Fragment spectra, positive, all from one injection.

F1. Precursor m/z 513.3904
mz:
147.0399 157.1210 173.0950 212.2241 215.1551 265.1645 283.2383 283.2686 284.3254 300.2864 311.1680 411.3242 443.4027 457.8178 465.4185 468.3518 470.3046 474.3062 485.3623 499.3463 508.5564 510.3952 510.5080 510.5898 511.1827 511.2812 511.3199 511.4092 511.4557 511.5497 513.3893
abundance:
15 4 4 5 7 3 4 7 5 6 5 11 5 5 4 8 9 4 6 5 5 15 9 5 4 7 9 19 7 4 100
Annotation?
Tentative composition C33H53O4+. A better scan would help confirm this. tR 10.1 min.

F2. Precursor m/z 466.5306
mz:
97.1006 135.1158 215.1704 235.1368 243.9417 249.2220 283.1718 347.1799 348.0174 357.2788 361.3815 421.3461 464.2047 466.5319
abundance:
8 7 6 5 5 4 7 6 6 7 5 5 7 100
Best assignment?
Tentative composition C32H68N+. A better scan would help confirm this. tR 10.1 min.

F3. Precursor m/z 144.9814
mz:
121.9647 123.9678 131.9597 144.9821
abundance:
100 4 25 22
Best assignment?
Tentative composition C2H7ClO3P+. A better scan would help confirm this. Much of the strong signal is not assigned to this ion. tR 10.2 min.

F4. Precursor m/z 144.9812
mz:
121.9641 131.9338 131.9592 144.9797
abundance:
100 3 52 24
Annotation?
Likely formula C2H6ClO3P ([M+H]+, ion C2H7ClO3P+). Much of the strong signal is not assigned to this ion. tR 10.0 min.

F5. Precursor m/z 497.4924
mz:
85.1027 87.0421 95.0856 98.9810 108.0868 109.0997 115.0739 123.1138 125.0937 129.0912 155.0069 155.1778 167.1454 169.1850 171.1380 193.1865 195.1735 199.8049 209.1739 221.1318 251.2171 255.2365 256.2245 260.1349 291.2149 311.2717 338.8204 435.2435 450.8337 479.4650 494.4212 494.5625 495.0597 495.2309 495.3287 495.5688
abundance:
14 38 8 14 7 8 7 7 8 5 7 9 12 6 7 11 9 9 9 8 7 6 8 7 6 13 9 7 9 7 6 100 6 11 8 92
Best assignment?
Low-mass fragments fit 155.1778 C11H23+, 109.0997 C8H13+, 95.0856 C7H11+. tR 10.2 min.

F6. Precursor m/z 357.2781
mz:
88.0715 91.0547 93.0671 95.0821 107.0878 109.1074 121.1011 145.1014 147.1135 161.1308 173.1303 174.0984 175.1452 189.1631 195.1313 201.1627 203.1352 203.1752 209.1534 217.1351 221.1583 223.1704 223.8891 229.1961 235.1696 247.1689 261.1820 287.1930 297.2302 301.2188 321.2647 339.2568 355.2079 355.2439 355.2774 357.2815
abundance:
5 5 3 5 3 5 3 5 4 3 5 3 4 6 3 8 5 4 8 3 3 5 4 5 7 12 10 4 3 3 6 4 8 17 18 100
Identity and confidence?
Low-mass fragments fit 161.1308 C12H17+, 121.1011 C9H13+. tR 10.3 min.

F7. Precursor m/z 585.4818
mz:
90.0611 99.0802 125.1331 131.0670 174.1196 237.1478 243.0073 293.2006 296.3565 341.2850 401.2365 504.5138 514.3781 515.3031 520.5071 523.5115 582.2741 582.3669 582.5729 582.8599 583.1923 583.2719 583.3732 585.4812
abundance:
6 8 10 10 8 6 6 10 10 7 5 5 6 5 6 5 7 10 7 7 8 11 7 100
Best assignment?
Tentative composition C36H66NaO4+. Another ion of the same compound would help confirm this. tR 10.3 min.

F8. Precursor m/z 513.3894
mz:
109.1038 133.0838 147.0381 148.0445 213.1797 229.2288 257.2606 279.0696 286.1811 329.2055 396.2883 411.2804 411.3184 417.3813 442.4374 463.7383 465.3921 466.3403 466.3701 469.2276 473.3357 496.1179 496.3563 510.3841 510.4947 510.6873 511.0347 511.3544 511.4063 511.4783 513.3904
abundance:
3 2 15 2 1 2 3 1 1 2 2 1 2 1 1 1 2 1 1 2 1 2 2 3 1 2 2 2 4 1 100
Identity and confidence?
Tentative composition C33H53O4+. A better scan would help confirm this. tR 10.1 min.

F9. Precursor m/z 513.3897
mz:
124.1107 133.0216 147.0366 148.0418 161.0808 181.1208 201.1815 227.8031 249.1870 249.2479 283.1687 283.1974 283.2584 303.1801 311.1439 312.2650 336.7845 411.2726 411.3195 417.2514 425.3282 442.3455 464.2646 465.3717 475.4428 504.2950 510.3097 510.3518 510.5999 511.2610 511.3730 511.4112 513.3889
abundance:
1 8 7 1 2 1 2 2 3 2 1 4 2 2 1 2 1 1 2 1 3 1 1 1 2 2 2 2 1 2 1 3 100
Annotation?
Tentative composition C33H53O4+. A better scan would help confirm this. tR 10.2 min.

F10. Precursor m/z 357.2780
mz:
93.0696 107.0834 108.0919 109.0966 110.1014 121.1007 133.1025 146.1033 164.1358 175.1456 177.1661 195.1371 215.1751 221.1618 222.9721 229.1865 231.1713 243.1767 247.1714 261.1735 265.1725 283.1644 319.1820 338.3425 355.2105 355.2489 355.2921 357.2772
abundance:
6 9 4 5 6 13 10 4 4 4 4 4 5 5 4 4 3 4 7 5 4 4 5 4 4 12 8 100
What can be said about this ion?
Tentative composition C24H37O2+. tR 10.2 min.

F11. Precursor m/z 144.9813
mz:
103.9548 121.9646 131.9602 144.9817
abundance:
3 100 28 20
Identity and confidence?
Reads as inorganic or metal-containing ion. tR 10.0 min.

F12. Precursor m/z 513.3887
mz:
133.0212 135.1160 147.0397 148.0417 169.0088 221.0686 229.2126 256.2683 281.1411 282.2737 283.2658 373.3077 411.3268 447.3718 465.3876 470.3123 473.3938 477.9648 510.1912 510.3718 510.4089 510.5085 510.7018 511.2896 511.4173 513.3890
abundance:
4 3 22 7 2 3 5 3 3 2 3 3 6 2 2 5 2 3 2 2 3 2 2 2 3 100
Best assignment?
Tentative composition C33H53O4+. A better scan would help confirm this. tR 10.1 min.

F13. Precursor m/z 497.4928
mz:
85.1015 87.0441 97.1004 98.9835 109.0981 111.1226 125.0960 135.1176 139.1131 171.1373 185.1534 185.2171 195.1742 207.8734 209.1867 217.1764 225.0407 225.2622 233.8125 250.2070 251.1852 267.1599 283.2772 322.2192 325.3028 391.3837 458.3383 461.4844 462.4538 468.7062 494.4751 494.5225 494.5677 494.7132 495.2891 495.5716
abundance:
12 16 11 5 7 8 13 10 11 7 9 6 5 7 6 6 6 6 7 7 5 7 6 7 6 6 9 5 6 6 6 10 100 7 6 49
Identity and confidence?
Low-mass fragments fit 171.1373 C10H19O2+, 125.0960 C8H13O+, 97.1004 C7H13+, 87.0441 C4H7O2+, 85.1015 C6H13+. tR 10.2 min.

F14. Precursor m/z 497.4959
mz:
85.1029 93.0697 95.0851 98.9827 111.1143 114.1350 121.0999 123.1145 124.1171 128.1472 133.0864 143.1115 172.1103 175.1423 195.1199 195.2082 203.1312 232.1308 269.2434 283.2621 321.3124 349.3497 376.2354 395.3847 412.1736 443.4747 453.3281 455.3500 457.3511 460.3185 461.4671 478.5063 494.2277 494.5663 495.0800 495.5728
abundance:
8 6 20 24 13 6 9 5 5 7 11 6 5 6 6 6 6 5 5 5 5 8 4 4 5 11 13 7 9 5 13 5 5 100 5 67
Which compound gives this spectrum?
Low-mass fragments fit 172.1103 C12H14N+, 121.0999 C9H13+, 95.0851 C7H11+, 93.0697 C7H9+. tR 10.2 min.

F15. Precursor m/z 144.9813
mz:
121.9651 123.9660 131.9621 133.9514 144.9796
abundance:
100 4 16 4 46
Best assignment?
Reads as inorganic or metal-containing ion. tR 10.0 min.

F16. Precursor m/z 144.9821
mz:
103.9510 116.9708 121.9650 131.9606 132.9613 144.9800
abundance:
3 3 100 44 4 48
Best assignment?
Reads as inorganic or metal-containing ion. tR 10.3 min.

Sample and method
Species: Homo sapiens
Mass spectrometer: maXis
Preparation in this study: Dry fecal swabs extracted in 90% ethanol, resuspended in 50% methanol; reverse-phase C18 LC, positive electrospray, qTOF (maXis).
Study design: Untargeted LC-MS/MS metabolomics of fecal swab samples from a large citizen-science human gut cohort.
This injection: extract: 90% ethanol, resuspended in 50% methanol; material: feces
Dataset: AmericanGut3K dataset
Tags: Fecal
